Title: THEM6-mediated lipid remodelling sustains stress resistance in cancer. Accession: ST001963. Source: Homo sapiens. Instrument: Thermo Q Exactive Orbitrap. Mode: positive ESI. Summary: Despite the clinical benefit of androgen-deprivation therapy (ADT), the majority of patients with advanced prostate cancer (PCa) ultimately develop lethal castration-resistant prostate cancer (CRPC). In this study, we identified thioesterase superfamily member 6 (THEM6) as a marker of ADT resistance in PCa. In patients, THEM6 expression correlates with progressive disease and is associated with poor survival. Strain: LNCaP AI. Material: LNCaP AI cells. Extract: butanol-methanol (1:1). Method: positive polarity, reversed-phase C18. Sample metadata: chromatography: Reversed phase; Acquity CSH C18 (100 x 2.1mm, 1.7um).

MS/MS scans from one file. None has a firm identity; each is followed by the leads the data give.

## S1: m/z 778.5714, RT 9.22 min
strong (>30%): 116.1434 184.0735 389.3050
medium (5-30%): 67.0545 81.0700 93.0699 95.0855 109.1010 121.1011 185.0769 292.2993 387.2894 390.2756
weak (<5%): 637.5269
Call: Fragments with one fitting formula: 121.1011 C9H13+, 116.1434 C7H18N+, 109.1010 C8H13+, 95.0855 C7H11+, 93.0699 C7H9+, 81.0700 C6H9+, 67.0545 C5H7+.

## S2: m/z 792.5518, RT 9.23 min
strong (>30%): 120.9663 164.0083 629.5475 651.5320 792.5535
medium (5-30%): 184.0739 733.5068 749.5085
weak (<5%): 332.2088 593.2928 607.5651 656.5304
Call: Best ion formula, uncertain: C43H80NNaO8P+. Class: Glycerophospholipids. (p = 0.82).
Annotated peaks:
- 164.0083: C2H8NNaO4P+
- 629.5475: C39H74NaO4+
- 651.5320: C41H72NaO4+
- 749.5085: C41H75NaO8P+ loss of C2H5N
- 792.5535: C43H80NNaO8P+ precursor

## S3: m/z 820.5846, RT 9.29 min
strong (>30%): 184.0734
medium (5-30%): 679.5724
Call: Best ion formula, uncertain: C47H83NO8P+. Class: Glycerophospholipids. (p = 0.87).
Annotated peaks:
- 184.0734: C5H15NO4P+

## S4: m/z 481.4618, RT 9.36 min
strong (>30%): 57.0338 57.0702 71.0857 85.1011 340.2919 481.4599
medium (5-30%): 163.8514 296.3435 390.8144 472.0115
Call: Best ion formula, uncertain: C31H61O3+. (p = 0.71).
Annotated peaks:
- 57.0338: C3H5O+
- 57.0702: C4H9+
- 71.0857: C5H11+
- 85.1011: C6H13+
- 481.4599: C31H61O3+ precursor

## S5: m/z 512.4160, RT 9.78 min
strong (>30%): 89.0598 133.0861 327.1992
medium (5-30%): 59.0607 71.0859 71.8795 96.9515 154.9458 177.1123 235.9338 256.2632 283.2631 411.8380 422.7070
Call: Best ion formula, uncertain: C26H58NO8+. The call may need more than this one scan. (p = 0.69).
Ranked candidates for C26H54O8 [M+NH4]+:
- Dodecylheptaglycol, CCCCCCCCCCCCOCCOCCOCCOCCOCCOCCOCCO: 0.39
- something else: 0.61
Annotated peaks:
- 71.0859: C5H11+
- 89.0598: C4H9O2+
- 133.0861: C6H13O3+
- 177.1123: C8H17O4+
- 256.2632: C16H34NO+

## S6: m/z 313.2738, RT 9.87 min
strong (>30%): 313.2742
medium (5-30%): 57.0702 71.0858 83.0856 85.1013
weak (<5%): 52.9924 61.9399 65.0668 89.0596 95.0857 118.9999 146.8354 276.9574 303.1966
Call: Likely formula C19H36O3 ([M+H]+, ion C19H37O3+). (p = 0.82).
Annotated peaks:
- 57.0702: C4H9+
- 71.0858: C5H11+
- 83.0856: C6H11+
- 85.1013: C6H13+
- 95.0857: C7H11+
- 313.2742: C19H37O3+ precursor

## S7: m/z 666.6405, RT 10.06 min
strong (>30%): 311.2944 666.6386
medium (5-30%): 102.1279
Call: Best ion formula, uncertain: C42H84NO4+. (p = 0.71).
Ranked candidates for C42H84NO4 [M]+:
- dimethylbis[2-(octadecanoyloxy)ethyl]azanium, CCCCCCCCCCCCCCCCCC(=O)OCC[N+](C)(C)CCOC(=O)CCCCCCCCCCCCCCCCC: 0.30
- something else: 0.70
Annotated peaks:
- 102.1279: C6H16N+
- 311.2944: C20H39O2+
- 666.6386: C42H84NO4+ precursor

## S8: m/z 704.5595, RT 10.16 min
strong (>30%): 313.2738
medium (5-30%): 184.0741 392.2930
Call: Tentatively the lipid PE O-34:1 (C39H78NO7P, [M+H]+). (p = 0.51).
Annotated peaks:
- 184.0741: C5H15NO4P+
- 313.2738: C19H37O3+
- 392.2930: C20H43NO4P+

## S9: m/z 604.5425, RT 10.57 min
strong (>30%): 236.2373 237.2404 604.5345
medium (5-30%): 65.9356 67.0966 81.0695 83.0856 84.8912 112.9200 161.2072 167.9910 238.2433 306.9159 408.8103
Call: Fragments with one fitting formula: 83.0856 C6H11+, 81.0695 C6H9+.

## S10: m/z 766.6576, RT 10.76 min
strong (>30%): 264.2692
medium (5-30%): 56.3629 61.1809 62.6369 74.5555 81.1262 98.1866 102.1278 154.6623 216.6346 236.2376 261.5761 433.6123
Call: Best ion formula, uncertain: C46H88NO7+. A better scan would help confirm this.

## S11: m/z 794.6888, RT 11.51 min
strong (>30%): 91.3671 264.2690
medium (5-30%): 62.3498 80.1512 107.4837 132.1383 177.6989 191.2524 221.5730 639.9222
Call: Best ion formula, uncertain: C48H92NO7+. Class: Sphingolipids. (p = 0.83).
Annotated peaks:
- 132.1383: C7H18NO+
- 264.2690: C18H34N+

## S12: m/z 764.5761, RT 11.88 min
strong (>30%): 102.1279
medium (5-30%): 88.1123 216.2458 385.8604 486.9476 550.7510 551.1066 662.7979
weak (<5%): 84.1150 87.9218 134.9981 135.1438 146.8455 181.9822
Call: Fragments with one fitting formula: 102.1279 C6H16N+, 88.1123 C5H14N+.

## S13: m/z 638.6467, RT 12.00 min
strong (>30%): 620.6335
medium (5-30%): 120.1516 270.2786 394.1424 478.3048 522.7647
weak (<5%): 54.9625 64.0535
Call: Probably Cer 41:0;O2, C41H83NO3, as [M+H]+. (p = 0.72).
Annotated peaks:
- 270.2786: C17H36NO+
- 620.6335: C41H82NO2+ loss of H2O

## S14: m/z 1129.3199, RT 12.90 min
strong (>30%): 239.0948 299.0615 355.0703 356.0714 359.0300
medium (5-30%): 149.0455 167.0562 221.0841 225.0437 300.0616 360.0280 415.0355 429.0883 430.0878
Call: Likely siloxane background ion. (p = 0.95)

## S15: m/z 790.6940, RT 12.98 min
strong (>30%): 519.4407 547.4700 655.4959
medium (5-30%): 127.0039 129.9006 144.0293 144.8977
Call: Best ion formula, uncertain: C49H92NO6+.

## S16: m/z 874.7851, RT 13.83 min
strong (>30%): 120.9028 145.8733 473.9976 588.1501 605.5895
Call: Best ion formula, uncertain: C55H104NO6+.

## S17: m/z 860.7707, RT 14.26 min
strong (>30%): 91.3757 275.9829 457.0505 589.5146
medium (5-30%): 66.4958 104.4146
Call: Best ion formula, uncertain: C54H102NO6+. Much of the strong signal is not assigned to this ion.

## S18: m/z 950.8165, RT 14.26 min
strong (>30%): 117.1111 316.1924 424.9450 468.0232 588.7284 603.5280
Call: Best ion formula, uncertain: C61H108NO6+.

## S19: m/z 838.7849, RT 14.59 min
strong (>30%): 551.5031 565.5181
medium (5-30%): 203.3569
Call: Best ion formula, uncertain: C52H104NO6+.
Annotated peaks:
- 551.5031: C35H67O4+
- 565.5181: C36H69O4+

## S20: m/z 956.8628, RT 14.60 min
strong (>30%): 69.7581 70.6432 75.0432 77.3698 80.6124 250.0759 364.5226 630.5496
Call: Best ion formula, uncertain: C61H114NO6+. Much of the strong signal is not assigned to this ion.

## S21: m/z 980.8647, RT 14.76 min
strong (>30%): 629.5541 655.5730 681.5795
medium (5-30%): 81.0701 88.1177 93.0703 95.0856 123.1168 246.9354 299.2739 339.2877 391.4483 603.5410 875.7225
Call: The ion is C63H114NO6+.

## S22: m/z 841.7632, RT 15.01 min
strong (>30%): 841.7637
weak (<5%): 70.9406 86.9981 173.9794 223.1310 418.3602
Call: The ion is C53H102NaO5+. This ion alone may not settle the call.
